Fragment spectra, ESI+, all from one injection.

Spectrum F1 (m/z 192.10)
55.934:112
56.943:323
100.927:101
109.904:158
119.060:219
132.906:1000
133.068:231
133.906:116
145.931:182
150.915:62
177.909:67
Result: Likely inorganic or metal-containing ion. A better scan would help confirm this. Estimated probability 0.78. Retention time: 8.3 min.

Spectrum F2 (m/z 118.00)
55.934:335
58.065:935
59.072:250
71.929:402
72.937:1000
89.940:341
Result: Likely inorganic or metal-containing ion. Estimated probability 0.80. Retention time: 8.3 min.

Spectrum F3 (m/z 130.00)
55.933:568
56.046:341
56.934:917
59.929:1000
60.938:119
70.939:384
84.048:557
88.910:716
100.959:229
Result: Likely inorganic or metal-containing ion. Estimated probability 0.80. Retention time: 8.2 min.

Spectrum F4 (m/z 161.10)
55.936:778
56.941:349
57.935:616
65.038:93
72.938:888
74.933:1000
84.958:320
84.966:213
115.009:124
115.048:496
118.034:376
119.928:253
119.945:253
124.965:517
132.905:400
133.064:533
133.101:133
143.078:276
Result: Likely inorganic or metal-containing ion. A better scan would help confirm this. Estimated probability 0.78. Retention time: 8.3 min.

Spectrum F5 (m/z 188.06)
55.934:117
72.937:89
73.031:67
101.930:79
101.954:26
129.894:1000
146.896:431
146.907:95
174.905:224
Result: Likely inorganic or metal-containing ion. Estimated probability 0.80. Retention time: 8.3 min.

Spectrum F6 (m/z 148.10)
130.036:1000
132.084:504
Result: Likely inorganic or metal-containing ion. A better scan would help confirm this. Estimated probability 0.75. Retention time: 8.3 min.

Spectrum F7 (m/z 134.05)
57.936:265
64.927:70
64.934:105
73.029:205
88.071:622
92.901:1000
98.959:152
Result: Likely inorganic or metal-containing ion. A better scan would help confirm this. Estimated probability 0.78. Retention time: 8.3 min.

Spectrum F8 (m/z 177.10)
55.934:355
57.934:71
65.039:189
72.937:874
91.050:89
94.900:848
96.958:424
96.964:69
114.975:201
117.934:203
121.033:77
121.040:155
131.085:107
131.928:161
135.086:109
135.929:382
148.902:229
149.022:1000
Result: Likely inorganic or metal-containing ion. A better scan would help confirm this. Estimated probability 0.78. Retention time: 8.3 min.

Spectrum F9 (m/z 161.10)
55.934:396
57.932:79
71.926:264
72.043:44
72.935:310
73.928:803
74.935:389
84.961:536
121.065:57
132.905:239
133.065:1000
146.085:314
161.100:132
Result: Likely inorganic or metal-containing ion. A better scan would help confirm this. Estimated probability 0.78. Retention time: 8.3 min.

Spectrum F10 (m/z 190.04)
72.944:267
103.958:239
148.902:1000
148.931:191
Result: Likely inorganic or metal-containing ion. A better scan would help confirm this. Estimated probability 0.78. Retention time: 8.3 min.

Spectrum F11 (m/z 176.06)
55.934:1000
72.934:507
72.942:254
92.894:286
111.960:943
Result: Likely inorganic or metal-containing ion. A better scan would help confirm this. Estimated probability 0.78. Retention time: 8.3 min.

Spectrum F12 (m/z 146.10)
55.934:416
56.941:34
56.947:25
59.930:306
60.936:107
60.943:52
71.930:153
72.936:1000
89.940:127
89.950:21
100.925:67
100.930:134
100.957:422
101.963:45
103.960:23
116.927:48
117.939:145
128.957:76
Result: Likely inorganic or metal-containing ion. Estimated probability 0.80. Retention time: 8.3 min.

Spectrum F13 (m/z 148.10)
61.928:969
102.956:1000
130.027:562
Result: Likely inorganic or metal-containing ion. A better scan would help confirm this. Estimated probability 0.78. The spectrum may be mixed. Retention time: 8.3 min.

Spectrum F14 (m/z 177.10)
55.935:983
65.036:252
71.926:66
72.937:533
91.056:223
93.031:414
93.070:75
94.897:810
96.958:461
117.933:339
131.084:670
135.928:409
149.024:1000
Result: Likely inorganic or metal-containing ion. A better scan would help confirm this. Estimated probability 0.78. Retention time: 8.3 min.

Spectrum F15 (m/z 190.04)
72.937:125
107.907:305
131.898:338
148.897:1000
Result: Likely inorganic or metal-containing ion. A better scan would help confirm this. Estimated probability 0.78. Retention time: 8.3 min.

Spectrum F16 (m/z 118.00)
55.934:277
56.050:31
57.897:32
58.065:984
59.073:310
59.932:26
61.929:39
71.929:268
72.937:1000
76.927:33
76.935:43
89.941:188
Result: Likely inorganic or metal-containing ion. Estimated probability 0.80. Retention time: 8.3 min.

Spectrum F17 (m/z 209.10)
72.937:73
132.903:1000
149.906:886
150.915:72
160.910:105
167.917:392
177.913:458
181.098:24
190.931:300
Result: Likely inorganic or metal-containing ion. Estimated probability 0.80. Retention time: 8.3 min.

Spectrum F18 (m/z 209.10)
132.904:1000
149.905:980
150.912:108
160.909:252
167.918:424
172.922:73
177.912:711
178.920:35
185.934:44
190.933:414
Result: Likely inorganic or metal-containing ion. Estimated probability 0.80. Retention time: 8.2 min.

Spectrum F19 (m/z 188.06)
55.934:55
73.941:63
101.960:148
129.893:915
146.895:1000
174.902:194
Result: Likely inorganic or metal-containing ion. Estimated probability 0.80. Retention time: 8.3 min.

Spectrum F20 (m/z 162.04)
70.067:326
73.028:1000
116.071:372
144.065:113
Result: No confident formula. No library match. Retention time: 8.3 min.

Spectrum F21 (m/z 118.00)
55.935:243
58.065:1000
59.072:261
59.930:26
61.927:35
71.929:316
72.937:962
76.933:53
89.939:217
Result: Likely inorganic or metal-containing ion. Estimated probability 0.80. Retention time: 8.2 min.

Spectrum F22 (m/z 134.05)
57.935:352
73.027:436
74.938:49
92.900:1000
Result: Likely inorganic or metal-containing ion. A better scan would help confirm this. Estimated probability 0.78. Retention time: 8.3 min.

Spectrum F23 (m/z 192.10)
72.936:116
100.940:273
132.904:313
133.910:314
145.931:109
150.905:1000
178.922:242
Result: Likely inorganic or metal-containing ion. A better scan would help confirm this. Estimated probability 0.78. Retention time: 8.3 min.

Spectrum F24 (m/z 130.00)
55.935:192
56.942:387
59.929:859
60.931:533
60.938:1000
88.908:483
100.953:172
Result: Likely inorganic or metal-containing ion. Estimated probability 0.80. Retention time: 8.3 min.

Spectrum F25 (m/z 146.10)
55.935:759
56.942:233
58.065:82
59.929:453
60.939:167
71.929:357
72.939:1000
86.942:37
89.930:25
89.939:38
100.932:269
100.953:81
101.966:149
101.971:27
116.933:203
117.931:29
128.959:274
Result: Likely inorganic or metal-containing ion. Estimated probability 0.80. Retention time: 8.3 min.

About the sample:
Instrument: ABI Sciex 5600 TripleTOF
Preparation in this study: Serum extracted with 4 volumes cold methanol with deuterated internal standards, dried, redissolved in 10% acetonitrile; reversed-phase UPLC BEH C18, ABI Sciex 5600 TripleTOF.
Run type: standard
Sample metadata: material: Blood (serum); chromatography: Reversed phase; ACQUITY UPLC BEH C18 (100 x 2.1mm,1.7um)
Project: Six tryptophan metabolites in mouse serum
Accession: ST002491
